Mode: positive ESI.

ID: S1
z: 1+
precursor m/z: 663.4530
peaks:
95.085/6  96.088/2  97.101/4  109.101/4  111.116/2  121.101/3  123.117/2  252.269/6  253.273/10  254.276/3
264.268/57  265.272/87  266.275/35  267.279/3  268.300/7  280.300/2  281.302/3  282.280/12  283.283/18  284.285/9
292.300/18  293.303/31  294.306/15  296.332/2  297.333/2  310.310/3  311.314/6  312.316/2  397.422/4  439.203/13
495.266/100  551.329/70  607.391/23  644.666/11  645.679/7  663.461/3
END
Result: Likely formula C42H63O4P ([M+H]+, ion C42H64O4P+). Some main peaks are unassigned, so the spectrum may be mixed. It comes off at 67.3 min.

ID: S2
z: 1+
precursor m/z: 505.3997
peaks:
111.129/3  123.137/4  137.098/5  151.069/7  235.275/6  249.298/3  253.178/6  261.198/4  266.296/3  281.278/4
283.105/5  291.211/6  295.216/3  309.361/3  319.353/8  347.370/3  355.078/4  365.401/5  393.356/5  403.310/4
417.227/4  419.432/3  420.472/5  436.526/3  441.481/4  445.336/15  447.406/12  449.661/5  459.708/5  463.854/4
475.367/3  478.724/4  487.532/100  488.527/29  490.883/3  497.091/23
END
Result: Ion formula probably C30H53N2O4+. This scan alone may not settle the call. Some main peaks are unassigned, so the spectrum may be mixed. It comes off at 67.3 min.

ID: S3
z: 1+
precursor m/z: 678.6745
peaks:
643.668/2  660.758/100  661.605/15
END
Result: Ion formula probably C44H88NO3+. This scan alone may not settle the call. Some main peaks are unassigned, so the spectrum may be mixed. It comes off at 67.4 min.

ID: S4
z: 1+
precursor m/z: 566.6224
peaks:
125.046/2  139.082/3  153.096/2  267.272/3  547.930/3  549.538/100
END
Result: Ion formula probably C38H80NO+. This scan alone may not settle the call. Some main peaks are unassigned, so the spectrum may be mixed. It comes off at 67.6 min.

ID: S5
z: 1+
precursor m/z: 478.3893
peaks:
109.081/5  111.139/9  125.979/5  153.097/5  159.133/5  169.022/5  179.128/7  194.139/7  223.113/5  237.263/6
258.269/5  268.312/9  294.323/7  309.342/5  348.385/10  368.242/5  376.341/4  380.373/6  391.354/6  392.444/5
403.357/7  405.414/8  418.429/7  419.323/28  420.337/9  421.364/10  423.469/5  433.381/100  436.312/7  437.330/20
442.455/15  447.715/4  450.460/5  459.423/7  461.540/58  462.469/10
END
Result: Ion formula probably C29H52NO4+. It comes off at 67.6 min.

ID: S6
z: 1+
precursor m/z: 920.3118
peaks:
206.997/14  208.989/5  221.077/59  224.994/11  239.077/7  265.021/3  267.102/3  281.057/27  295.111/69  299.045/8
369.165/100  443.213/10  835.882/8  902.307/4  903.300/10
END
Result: Reads as siloxane background ion. This scan alone may not settle the call. Confidence 0.93. It comes off at 67.7 min.

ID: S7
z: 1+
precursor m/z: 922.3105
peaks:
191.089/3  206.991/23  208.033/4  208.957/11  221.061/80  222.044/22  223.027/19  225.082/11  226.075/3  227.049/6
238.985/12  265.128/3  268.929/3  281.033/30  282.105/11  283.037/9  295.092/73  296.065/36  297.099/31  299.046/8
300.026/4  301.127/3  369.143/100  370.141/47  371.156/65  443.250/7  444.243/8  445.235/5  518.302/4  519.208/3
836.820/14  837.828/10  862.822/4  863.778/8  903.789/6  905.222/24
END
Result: Reads as siloxane background ion. This scan alone may not settle the call. Confidence 0.93. It comes off at 67.7 min.

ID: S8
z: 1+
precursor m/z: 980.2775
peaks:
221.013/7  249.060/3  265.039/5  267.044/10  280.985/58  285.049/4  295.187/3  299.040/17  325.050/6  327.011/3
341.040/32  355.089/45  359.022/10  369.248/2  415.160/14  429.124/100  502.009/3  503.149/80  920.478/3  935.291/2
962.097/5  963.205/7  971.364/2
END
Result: Reads as siloxane background ion. This scan alone may not settle the call. Confidence 0.93. It comes off at 67.7 min.

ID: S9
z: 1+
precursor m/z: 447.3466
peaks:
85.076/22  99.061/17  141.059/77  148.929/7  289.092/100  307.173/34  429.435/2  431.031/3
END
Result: Ion formula probably C28H47O4+. This scan alone may not settle the call. Some main peaks are unassigned, so the spectrum may be mixed. It comes off at 67.8 min.

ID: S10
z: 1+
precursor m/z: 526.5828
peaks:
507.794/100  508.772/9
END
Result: Reads as inorganic or metal-containing ion. This scan alone may not settle the call. Confidence 0.78. It comes off at 67.9 min.

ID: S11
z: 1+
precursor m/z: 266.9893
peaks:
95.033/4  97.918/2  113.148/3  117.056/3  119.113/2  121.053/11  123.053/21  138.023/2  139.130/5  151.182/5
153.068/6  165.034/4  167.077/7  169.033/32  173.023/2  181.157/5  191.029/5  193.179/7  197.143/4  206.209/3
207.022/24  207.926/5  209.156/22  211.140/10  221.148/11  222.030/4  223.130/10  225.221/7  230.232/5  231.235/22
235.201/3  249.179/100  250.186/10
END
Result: Reads as inorganic or metal-containing ion. This scan alone may not settle the call. Confidence 0.78. It comes off at 67.9 min.

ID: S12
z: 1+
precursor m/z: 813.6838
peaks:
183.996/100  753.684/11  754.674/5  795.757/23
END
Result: Ion formula probably C47H94N2O6P+. This scan alone may not settle the call. It comes off at 68.0 min.

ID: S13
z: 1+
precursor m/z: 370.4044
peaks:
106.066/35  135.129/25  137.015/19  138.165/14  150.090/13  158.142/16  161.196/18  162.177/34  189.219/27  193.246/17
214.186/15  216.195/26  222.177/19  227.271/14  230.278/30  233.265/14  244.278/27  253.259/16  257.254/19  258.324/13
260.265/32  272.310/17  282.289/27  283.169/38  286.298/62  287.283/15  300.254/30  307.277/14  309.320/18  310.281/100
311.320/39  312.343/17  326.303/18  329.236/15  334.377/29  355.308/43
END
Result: Ion formula probably C24H52NO+. This scan alone may not settle the call. Some main peaks are unassigned, so the spectrum may be mixed. It comes off at 68.1 min.

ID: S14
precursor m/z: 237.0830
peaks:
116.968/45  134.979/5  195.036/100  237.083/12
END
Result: Probably not a sample metabolite as such: calcium adduct ion, CaC8H21O3S+. Confidence 0.93. It comes off at 68.3 min.

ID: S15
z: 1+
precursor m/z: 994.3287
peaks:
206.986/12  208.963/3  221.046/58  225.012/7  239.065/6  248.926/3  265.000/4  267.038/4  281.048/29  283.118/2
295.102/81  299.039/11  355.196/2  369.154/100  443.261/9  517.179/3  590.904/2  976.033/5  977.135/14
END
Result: Reads as siloxane background ion. This scan alone may not settle the call. Confidence 0.93. It comes off at 68.3 min.

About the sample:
Source: Homo sapiens
Instrument: LTQ Orbitrap Velos
Treatment: mock infection (no virus)
Method: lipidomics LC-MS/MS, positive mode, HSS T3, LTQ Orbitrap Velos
Material: primary lung fibroblasts
Time: 12 h
Dataset: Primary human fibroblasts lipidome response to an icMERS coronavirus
